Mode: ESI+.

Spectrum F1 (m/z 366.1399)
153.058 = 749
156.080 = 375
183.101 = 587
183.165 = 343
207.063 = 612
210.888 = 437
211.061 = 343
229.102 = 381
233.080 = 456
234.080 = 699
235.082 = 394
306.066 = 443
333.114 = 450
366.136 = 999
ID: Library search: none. No formula scored well. By mass alone: 156.080 C11H10N+. RT = 1.0 min

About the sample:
Organism or sample type: Homo sapiens
Acquired on: maXis
Preparation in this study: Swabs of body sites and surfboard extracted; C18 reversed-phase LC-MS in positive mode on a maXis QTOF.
Material: skin swab: Nose
Method: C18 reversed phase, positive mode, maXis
Dataset: Surferbiome Ireland
Keywords: surfer, american gut
MassIVE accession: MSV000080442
